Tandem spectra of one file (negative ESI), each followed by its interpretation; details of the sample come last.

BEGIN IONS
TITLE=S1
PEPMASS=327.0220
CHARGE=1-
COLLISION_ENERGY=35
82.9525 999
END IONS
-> Reads as inorganic or metal-containing ion. Confidence 0.65. RT 242 s.

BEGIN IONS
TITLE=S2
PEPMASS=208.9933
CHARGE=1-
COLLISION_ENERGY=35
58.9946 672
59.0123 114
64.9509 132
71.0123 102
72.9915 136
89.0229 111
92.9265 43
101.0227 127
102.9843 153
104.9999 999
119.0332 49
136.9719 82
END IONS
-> Best ion formula, uncertain: C6H9O4S2-. Much of the strong signal is not assigned to this ion. RT 402 s.

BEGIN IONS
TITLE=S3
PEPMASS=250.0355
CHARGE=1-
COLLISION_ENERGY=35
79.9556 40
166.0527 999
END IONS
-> Tentative formulas, best first: C8H9FNO7- (score 0.91, explains 58%). If right, neutral C8H10FNO7, [M-H]-. RT 711 s.

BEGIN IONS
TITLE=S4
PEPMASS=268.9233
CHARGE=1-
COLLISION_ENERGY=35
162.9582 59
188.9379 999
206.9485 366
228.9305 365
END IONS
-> Reads as inorganic or metal-containing ion. Confidence 0.80. RT 1102 s.

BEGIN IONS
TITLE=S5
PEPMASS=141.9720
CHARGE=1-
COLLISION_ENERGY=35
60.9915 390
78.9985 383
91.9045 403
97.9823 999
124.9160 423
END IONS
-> Reads as inorganic or metal-containing ion. Confidence 0.65. RT 1150 s.

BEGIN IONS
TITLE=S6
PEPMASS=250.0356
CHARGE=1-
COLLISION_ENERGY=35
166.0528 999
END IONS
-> Tentative formulas, best first: C8H9FNO7- (score 0.90, explains 57%). If right, neutral C8H10FNO7, [M-H]-. RT 1524 s.

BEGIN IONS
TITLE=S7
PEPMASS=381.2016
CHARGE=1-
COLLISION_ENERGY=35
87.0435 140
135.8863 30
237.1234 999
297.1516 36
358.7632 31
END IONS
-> Tentative formulas, best first: C19H29N2O6- (score 0.28, explains 53%). RT 1524 s.

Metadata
Organism: Mus musculus
Acquired on: Thermo Q Exactive Orbitrap
Study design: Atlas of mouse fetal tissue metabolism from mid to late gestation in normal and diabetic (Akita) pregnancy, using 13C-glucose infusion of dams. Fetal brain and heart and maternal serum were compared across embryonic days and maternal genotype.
Material: fetal heart
Health: diabetic pregnancy (hyperglycemic)
Treatment: 13C-glucose infusion of dam for 3 hours
Time: embryonic day 12
Genotype: Akita diabetic dam
Project: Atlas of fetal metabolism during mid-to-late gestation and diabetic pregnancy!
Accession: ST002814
